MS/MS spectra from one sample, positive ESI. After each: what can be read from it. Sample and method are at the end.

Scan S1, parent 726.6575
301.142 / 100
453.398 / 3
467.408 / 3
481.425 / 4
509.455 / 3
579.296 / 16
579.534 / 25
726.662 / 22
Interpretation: Best ion formula, uncertain: C44H88NO6+. Retention time: 9.6 min.

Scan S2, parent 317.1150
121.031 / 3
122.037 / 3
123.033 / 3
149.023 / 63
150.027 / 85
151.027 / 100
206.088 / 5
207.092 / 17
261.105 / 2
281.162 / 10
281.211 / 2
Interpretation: The ion is C16H22KO4+. Some main peaks are unassigned, so the spectrum may be mixed. Retention time: 9.7 min.

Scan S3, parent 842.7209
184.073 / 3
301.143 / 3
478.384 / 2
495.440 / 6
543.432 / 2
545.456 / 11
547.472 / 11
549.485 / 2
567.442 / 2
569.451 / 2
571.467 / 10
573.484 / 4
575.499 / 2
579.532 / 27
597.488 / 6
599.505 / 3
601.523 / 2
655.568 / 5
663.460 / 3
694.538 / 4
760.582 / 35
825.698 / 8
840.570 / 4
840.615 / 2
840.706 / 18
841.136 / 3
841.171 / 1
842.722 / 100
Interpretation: Best ion formula, uncertain: C53H96NO6+. Retention time: 9.7 min.

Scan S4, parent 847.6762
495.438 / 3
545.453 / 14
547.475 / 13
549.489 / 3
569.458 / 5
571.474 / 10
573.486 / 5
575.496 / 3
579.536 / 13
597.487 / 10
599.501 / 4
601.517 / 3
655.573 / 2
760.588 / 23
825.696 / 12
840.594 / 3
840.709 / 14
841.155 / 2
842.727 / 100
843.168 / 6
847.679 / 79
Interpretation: Best ion formula, uncertain: C53H92NaO6+. Some main peaks are unassigned, so the spectrum may be mixed. Retention time: 9.7 min.

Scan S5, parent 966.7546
545.460 / 6
547.475 / 7 = C35H63O4+
569.456 / 3
571.469 / 6
575.502 / 2
579.530 / 5
597.490 / 4 = C39H65O4+
621.485 / 13 = C41H65O4+
623.505 / 6 = C41H67O4+
693.496 / 2
760.584 / 12 = C49H78NO5+
825.696 / 5
840.568 / 2
840.705 / 5
842.721 / 63
843.170 / 3
847.680 / 100
966.760 / 76 = C63H100NO6+ precursor
Interpretation: Best ion formula, uncertain: C63H100NO6+. Retention time: 9.7 min.

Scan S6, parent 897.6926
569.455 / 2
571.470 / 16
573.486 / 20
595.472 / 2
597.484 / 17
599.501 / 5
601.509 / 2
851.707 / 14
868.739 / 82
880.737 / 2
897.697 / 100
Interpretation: Best ion formula, uncertain: C57H94NaO6+. This ion alone may not settle the call. Retention time: 9.8 min.

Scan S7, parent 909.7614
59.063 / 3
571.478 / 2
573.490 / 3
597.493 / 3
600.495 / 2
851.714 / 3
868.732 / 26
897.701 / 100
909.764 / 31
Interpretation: Best ion formula, uncertain: C57H101N2O6+. This ion alone may not settle the call. Some main peaks are unassigned, so the spectrum may be mixed. Retention time: 9.8 min.

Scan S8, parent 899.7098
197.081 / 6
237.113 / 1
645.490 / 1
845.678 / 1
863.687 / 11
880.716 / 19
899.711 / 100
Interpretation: Best ion formula, uncertain: C57H96NaO6+. This ion alone may not settle the call. Retention time: 9.9 min.

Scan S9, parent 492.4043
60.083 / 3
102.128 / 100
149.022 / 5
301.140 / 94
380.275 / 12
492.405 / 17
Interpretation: Best ion formula, uncertain: C30H54NO4+. A better scan would help confirm this. Retention time: 9.9 min.

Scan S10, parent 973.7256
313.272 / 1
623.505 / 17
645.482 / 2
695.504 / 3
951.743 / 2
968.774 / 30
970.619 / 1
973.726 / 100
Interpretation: The ion is C63H98NaO6+. Retention time: 10.0 min.

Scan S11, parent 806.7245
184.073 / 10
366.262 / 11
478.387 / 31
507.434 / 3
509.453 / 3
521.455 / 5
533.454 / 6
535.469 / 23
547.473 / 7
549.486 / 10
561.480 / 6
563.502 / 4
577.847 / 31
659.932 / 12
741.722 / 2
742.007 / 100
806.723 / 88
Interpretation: Best ion formula, uncertain: C50H96NO6+. Retention time: 10.0 min.

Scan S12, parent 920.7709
311.240 / 1
337.274 / 1
339.289 / 1
573.487 / 1 = C37H65O4+
575.501 / 9 = C37H67O4+
597.488 / 1 = C39H65O4+
599.502 / 22 = C39H67O4+
601.516 / 10 = C39H69O4+
621.487 / 4 = C41H65O4+
623.498 / 4
625.514 / 1
649.516 / 2 = C43H69O4+
879.741 / 6 = C57H99O6+ (C2H3N lost)
896.767 / 13
903.740 / 5 = C59H99O6+ (NH3 lost)
911.694 / 1
911.779 / 31
920.767 / 100 = C59H102NO6+ precursor
Interpretation: The ion is C59H102NO6+. Class: Glycerolipids. Retention time: 10.0 min.

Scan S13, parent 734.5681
184.073 / 26 = C5H15NO4P+
579.534 / 100 = C37H71O4+
694.536 / 18 = C37H77NO8P+ (C3H4 lost)
734.569 / 77 = C40H81NO8P+ precursor
Interpretation: Likely formula C40H80NO8P ([M+H]+, ion C40H81NO8P+). Class: Glycerophospholipids. Retention time: 10.0 min.
Candidates for C40H80NO8P [M+H]+, with the chance of each: CCCCCCCCCCCCCCCCC(=O)OCC(COP(=O)(O)OCCNC)OC(=O)CCCCCCCCCCCCCCCC (0.30) | PE-NMe(16:0/18:0), CCCCCCCCCCCCCCCCCC(=O)OC(COC(=O)CCCCCCCCCCCCCCC)COP(=O)(O)OCCNC (0.03) | other (0.67)

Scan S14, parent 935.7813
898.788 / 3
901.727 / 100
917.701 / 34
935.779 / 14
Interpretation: The ion is C59H103N2O6+. This ion alone may not settle the call. Some main peaks are unassigned, so the spectrum may be mixed. Retention time: 10.0 min.

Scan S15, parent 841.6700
184.074 / 2
495.446 / 7
509.454 / 49 = C32H61O4+
523.471 / 35 = C33H63O4+
537.486 / 43 = C34H65O4+
549.488 / 23 = C35H65O4+
551.504 / 9 = C35H67O4+
599.501 / 3
723.489 / 3
782.569 / 18
782.723 / 100
841.662 / 46 = C51H94KO6+ precursor
Interpretation: Best ion formula, uncertain: C51H94KO6+. This ion alone may not settle the call. Retention time: 10.1 min.

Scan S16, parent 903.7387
263.237 / 1
552.507 / 1
553.514 / 1
599.505 / 12
601.520 / 17
603.534 / 1
621.482 / 2 = C39H66NaO4+
623.500 / 4 = C39H68NaO4+
625.510 / 1
863.752 / 1
881.764 / 4
898.790 / 2
900.854 / 3
903.738 / 100 = C57H100NaO6+ precursor
Interpretation: Likely formula C57H100O6 ([M+Na]+, ion C57H100NaO6+). Retention time: 10.2 min.

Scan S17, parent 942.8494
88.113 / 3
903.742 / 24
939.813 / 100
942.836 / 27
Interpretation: Best ion formula, uncertain: C60H112NO6+. Some main peaks are unassigned, so the spectrum may be mixed. Retention time: 10.2 min.

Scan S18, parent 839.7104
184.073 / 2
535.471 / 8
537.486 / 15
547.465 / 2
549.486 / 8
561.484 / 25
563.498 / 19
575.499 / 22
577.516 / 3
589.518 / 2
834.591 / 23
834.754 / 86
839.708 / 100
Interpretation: Best ion formula, uncertain: C52H96NaO6+. Retention time: 10.2 min.

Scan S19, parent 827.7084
523.473 / 6
549.489 / 23 = C35H65O4+
551.505 / 10 = C35H67O4+
571.470 / 2 = C35H64NaO4+
573.483 / 1
577.521 / 6 = C37H69O4+
822.757 / 6
825.069 / 1
827.708 / 100 = C51H96NaO6+ precursor
Interpretation: Best ion formula, uncertain: C51H96NaO6+. Retention time: 10.3 min.

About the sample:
Organism: Mus musculus
This injection: time: 1 year old; genotype: wild type; material: retinal tissue
Study: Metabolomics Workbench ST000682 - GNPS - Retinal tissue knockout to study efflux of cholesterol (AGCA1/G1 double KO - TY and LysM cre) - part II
